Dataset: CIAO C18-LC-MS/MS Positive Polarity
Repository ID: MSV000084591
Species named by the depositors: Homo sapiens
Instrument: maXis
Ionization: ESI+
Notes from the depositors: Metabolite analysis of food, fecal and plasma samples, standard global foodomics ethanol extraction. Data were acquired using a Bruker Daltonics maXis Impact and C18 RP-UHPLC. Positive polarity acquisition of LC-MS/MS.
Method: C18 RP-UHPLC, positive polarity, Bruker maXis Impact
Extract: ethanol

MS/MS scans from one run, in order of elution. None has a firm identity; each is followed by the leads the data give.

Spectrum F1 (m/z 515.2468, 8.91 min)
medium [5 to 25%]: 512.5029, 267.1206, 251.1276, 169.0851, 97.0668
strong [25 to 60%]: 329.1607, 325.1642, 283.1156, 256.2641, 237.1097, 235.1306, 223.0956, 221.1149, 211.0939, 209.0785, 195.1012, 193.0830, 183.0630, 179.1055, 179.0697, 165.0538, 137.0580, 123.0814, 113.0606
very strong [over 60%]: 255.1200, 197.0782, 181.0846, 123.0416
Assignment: Tentative composition C21H35N6O9+. This spectrum alone may not be enough to confirm it.
Fragment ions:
  329.1607 = C16H25O7+
  235.1306 = C10H15N6O+
  223.0956 = C12H15O4+
  221.1149 = C9H13N6O+
  195.1012 = C11H15O3+
  179.0697 = C10H11O3+
  169.0851 = C9H13O3+
  165.0538 = C9H9O3+
  113.0606 = C6H9O2+

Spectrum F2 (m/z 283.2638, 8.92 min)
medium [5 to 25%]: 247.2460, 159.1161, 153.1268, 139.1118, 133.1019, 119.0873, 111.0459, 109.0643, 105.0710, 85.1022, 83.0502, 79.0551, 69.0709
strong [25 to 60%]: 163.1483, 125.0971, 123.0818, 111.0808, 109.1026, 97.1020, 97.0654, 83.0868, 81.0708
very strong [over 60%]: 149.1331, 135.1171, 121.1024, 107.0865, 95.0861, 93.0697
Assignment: C18H35O2+; most likely C18H34O2 as [M+H]+. No structure assigned.
Fragment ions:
  153.1268 = C10H17O+
  149.1331 = C11H17+
  139.1118 = C9H15O+
  135.1171 = C10H15+
  133.1019 = C10H13+
  125.0971 = C8H13O+
  111.0808 = C7H11O+
  109.0643 = C7H9O+
  107.0865 = C8H11+
  97.1020 = C7H13+
  97.0654 = C6H9O+
  95.0861 = C7H11+
  93.0697 = C7H9+
  85.1022 = C6H13+
  83.0502 = C5H7O+
  81.0708 = C6H9+
  79.0551 = C6H7+
  69.0709 = C5H9+

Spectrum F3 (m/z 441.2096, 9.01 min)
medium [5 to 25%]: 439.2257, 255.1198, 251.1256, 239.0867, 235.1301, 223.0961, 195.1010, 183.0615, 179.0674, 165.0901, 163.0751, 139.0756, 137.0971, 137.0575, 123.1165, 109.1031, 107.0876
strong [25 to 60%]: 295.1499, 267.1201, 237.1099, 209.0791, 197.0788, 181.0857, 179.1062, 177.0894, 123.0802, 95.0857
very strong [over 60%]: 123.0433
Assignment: C20H34NaO9+; most likely C20H34O9 as [M+Na]+. No structure assigned. A better scan would help confirm this.
Fragment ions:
  295.1499 = C14H24NaO5+
  267.1201 = C12H20NaO5+
  251.1256 = C12H20NaO4+
  235.1301 = C12H20NaO3+
  223.0961 = C12H15O4+
  195.1010 = C11H15O3+
  183.0615 = C7H12NaO4+
  181.0857 = C10H13O3+
  179.1062 = C11H15O2+
  179.0674 = C8H12NaO3+
  177.0894 = C9H14NaO2+
  165.0901 = C10H13O2+
  163.0751 = C10H11O2+
  139.0756 = C8H11O2+
  137.0971 = C9H13O+
  123.1165 = C9H15+
  95.0857 = C7H11+

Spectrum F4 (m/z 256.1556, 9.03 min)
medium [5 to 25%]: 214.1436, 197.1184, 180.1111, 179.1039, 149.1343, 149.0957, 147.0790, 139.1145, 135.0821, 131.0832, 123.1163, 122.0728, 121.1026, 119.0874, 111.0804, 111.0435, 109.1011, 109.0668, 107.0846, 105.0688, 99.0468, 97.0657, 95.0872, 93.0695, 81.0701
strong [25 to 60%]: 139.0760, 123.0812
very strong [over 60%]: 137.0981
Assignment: Ion formula C13H22NO4+; adduct and structure open.
Fragment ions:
  214.1436 = C11H20NO3+ (C2H2O lost)
  197.1184 = C11H17O3+ (C2H5NO lost)
  149.0957 = C10H13O+
  139.0760 = C8H11O2+
  123.1163 = C9H15+
  122.0728 = C8H10O+•
  111.0804 = C7H11O+
  111.0435 = C6H7O2+
  109.1011 = C8H13+
  107.0846 = C8H11+
  105.0688 = C8H9+
  97.0657 = C6H9O+
  93.0695 = C7H9+
  81.0701 = C6H9+

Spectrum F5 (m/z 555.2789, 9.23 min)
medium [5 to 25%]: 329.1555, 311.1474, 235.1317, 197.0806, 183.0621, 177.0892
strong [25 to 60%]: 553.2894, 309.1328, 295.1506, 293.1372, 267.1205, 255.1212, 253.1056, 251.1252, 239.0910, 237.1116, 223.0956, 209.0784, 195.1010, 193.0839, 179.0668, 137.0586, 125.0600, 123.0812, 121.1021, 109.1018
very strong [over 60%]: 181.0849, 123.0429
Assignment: Small ions: 121.1021 C9H13+, 109.1018 C8H13+. Tentative formulas, best first: C26H44NaO11+ (score 0.09, explains 96%).

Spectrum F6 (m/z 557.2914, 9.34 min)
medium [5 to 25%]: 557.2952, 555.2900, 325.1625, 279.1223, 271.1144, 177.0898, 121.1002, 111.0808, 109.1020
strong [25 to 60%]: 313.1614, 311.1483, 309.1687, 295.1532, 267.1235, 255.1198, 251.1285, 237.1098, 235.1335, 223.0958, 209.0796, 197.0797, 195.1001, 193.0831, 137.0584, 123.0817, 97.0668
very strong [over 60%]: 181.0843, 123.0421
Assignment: Small ions: 109.1020 C8H13+.

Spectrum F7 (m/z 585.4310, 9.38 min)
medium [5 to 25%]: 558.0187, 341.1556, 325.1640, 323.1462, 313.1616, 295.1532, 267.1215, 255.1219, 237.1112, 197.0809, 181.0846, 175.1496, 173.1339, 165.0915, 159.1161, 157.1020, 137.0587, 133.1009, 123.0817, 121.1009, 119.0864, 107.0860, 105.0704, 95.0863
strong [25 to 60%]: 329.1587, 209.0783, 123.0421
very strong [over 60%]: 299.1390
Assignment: Tentative composition C40H57O3+. A better scan would help confirm this. Some main peaks are unassigned, so the spectrum may be mixed.

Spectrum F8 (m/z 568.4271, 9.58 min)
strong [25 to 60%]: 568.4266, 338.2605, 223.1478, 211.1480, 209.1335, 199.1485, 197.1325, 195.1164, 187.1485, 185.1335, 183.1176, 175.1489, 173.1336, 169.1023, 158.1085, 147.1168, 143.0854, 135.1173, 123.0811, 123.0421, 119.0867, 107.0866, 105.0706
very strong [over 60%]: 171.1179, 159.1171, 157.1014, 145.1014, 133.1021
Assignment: Small ions: 173.1336 C13H17+, 171.1179 C13H15+, 169.1023 C13H13+, 159.1171 C12H15+, 157.1014 C12H13+, 147.1168 C11H15+, 145.1014 C11H13+, 143.0854 C11H11+, 135.1173 C10H15+, 133.1021 C10H13+, 107.0866 C8H11+, 105.0706 C8H9+. Tentative formulas, best first: C36H59NO2P+ (score 0.11, explains 100%).
